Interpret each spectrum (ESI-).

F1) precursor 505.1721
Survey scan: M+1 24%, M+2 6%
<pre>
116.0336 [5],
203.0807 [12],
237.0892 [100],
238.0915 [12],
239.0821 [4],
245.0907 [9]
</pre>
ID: Ranked ion formulas (unconfirmed): C23H29N4O7S- 0.10. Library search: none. RT = 85 s Collision energy 38.

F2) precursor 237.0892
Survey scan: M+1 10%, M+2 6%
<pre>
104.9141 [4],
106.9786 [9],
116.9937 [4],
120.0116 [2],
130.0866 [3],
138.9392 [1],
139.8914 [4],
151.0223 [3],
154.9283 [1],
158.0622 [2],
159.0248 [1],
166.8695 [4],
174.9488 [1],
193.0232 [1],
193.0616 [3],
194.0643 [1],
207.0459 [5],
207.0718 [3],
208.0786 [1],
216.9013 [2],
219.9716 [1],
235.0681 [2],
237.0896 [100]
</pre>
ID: Best ion formula, uncertain: C8H17N2O4S-. RT = 196 s Collision energy 16.5.

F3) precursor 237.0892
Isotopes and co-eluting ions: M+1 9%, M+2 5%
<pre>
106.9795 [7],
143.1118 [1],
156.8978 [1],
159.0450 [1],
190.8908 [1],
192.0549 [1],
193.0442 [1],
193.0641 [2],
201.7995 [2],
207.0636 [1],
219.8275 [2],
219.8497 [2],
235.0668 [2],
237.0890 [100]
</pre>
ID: [M-H]- of C8H18N2O4S; a weak lead is 4-(2-Hydroxyethyl)-1-piperazineethanesulfonic acid, O=S(=O)(O)CCN1CCN(CCO)CC1 or something close to it. RT = 173 s Collision energy 16.5.

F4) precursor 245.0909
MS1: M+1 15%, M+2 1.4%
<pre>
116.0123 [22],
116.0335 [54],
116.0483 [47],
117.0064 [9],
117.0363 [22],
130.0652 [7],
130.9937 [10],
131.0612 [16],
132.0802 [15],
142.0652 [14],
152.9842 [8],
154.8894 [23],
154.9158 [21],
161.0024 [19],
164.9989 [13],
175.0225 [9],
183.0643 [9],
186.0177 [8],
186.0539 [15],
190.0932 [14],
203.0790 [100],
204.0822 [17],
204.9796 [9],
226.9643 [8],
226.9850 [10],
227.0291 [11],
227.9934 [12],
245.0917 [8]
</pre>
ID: The ion is C13H13N2O3-. Some main peaks are unassigned, so the spectrum may be mixed. RT = 346 s Collision energy 17.

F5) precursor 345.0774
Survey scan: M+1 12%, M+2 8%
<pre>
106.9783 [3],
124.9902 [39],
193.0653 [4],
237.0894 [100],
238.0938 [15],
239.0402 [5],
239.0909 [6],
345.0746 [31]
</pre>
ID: Likely formula C10H22N2O7S2 ([M-H]-, ion C10H21N2O7S2-). (p = 0.82). RT = 82 s Collision energy 25.
Structure candidates for C10H22N2O7S2 [M-H]-, most likely first: O=S(=O)(O)CCOS(=O)(=O)CCN1CCN(CCO)CC1 0.40; other 0.60
Assigned peaks: m/z 345.0746 C10H21N2O7S2- precursor; m/z 239.0402 C8H15O4S2-; m/z 237.0894 C8H17N2O4S-; m/z 124.9902 C2H5O4S-

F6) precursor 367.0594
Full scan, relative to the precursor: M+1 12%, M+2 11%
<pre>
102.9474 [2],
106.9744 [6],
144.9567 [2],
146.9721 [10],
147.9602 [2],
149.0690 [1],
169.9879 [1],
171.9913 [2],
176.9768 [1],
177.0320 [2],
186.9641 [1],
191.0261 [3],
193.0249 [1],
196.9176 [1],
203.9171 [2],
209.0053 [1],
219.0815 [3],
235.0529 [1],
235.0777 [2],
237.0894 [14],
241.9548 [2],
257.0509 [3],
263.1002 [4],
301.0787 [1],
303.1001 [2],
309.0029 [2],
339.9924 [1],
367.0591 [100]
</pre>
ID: Likely formula C10H22N2O7S2 ([M+Na-2H]-, ion C10H20N2NaO7S2-). This ion alone may not settle the call. (p = 0.79). RT = 82 s Collision energy 26.9.
Assigned peaks: m/z 367.0591 C10H20N2NaO7S2- precursor; m/z 257.0509 C8H17O5S2-; m/z 237.0894 C8H17N2O4S-; m/z 235.0777 C7H16NaO7-; m/z 196.9176 CH2NaO6S2-; m/z 177.0320 C5H9N2O3S-; m/z 171.9913 C2H6NO6S-; m/z 169.9879 C4H5NNaO3S-; m/z 149.0690 C6H10N2NaO-; m/z 146.9721 C2H4NaO4S-; m/z 144.9567 C2H2NaO4S-

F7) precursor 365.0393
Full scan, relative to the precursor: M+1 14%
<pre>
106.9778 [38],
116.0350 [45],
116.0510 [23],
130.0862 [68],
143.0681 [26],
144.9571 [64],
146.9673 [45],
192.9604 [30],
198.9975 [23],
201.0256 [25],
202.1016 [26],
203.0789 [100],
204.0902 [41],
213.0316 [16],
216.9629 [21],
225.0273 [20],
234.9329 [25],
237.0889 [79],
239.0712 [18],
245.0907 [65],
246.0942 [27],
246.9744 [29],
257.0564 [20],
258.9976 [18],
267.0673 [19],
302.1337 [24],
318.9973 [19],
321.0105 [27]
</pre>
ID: Neutral losses: C2H6O to 318.9973. Low-mass fragments fit 116.0350 C4H6NO3-. No formula scored well. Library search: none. RT = 91 s Collision energy 27.

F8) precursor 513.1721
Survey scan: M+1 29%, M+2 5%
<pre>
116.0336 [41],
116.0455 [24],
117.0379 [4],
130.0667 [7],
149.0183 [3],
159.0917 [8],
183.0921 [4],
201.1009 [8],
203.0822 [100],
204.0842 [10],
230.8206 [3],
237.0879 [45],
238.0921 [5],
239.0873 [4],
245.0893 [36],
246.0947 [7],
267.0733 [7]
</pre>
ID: Low-mass fragments fit 159.0917 C10H11N2-, 116.0336 C4H6NO3-. No formula scored well. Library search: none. RT = 90 s Collision energy 39.

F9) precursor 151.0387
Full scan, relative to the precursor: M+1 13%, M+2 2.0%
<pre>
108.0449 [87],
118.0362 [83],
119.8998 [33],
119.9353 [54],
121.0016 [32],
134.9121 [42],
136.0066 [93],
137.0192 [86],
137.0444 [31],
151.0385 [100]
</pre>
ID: Best ion formula, uncertain: C8H7O3-. Some main peaks are unassigned, so the spectrum may be mixed. RT = 96 s Collision energy 10.

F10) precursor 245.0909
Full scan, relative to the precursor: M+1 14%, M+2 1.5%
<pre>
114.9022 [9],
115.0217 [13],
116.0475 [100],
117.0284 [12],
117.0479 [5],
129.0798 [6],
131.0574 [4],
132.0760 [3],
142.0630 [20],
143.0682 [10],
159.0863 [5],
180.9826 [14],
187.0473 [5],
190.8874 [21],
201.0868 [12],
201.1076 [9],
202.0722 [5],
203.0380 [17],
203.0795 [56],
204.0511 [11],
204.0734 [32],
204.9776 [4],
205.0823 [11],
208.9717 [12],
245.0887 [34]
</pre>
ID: The ion is C13H13N2O3-. Some main peaks are unassigned, so the spectrum may be mixed. RT = 138 s Collision energy 17.

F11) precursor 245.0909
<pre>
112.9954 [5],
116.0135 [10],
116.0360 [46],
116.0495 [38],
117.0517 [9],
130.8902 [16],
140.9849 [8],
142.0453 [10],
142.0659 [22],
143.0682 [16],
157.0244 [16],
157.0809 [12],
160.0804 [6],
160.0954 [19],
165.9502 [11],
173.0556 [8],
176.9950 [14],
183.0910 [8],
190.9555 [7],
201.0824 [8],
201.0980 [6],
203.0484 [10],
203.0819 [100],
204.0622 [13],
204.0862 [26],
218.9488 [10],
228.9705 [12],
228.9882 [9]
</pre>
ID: The ion is C13H13N2O3-. RT = 289 s Collision energy 17.

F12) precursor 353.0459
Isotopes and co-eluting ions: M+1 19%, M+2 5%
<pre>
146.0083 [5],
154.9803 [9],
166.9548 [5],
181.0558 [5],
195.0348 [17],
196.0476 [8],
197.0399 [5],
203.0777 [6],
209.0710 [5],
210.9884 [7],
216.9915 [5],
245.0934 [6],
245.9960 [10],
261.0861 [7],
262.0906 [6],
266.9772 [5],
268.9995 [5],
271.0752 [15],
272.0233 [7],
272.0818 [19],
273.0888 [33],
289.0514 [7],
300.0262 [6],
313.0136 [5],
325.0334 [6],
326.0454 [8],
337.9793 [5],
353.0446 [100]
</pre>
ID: Neutral losses: SO3 to 273.0888. Ranked ion formulas (unconfirmed): C11H17N2O7S2- 0.17. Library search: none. RT = 252 s Collision energy 26.

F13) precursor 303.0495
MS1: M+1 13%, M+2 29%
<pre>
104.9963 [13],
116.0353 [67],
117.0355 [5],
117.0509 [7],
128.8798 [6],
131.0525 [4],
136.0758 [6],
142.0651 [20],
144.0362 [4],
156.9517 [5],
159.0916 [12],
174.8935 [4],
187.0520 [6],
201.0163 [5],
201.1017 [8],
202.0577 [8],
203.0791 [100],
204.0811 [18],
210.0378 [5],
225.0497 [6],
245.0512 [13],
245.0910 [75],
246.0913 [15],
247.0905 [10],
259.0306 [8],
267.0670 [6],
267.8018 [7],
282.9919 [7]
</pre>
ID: Low-mass fragments fit 116.0353 C4H6NO3-. No formula scored well. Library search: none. RT = 139 s Collision energy 22.

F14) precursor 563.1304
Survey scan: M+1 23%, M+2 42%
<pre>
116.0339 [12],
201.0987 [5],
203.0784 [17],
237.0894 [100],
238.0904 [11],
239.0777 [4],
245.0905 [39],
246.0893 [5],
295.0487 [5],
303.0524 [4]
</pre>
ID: Low-mass fragments fit 116.0339 C4H6NO3-. Ranked ion formulas (unconfirmed): C25H27N2O11S- 0.20. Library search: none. RT = 93 s Collision energy 43.

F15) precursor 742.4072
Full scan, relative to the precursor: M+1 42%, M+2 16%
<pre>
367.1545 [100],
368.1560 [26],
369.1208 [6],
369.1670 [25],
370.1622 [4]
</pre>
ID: Ranked ion formulas (unconfirmed): C36H60N3O13- 0.11. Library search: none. RT = 357 s Collision energy 57.

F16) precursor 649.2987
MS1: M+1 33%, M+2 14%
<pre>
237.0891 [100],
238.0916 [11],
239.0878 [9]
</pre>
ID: No formula scored well. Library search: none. RT = 79 s Collision energy 49.

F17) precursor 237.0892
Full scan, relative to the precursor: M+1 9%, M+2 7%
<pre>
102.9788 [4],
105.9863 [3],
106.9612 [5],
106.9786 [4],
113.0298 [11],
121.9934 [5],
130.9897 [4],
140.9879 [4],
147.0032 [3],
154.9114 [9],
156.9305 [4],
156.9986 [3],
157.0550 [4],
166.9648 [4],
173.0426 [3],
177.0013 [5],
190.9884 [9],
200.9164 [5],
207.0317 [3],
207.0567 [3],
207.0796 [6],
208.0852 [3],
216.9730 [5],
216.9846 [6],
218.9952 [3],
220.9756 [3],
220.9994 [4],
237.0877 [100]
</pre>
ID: Neutral losses: CH2O to 207.0796. No formula scored well. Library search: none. RT = 392 s Collision energy 16.5.

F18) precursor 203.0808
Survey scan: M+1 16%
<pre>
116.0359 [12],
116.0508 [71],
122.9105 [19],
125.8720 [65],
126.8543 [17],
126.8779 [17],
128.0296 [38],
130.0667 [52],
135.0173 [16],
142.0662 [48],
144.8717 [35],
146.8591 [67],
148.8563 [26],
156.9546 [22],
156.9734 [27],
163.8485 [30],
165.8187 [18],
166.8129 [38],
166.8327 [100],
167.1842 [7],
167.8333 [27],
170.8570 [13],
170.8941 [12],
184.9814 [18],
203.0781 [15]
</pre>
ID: Best ion formula, uncertain: C11H11N2O2-. This scan alone may not settle the call. Some main peaks are unassigned, so the spectrum may be mixed. RT = 117 s Collision energy 14.

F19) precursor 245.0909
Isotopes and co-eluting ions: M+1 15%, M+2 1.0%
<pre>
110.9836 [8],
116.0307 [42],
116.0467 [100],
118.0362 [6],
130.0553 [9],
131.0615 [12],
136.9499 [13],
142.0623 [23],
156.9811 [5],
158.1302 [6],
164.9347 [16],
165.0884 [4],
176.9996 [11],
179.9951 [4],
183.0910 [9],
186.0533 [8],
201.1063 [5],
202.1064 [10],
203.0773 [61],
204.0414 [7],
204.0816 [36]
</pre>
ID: The ion is C13H13N2O3-. Some main peaks are unassigned, so the spectrum may be mixed. RT = 208 s Collision energy 17.

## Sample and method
Organism: Homo sapiens
Acquired on: Agilent 6550 QTOF
This injection: material: follicular fluid; method: RPLC negative mode; fertility status: Control; sample source: Follicular fluid
Data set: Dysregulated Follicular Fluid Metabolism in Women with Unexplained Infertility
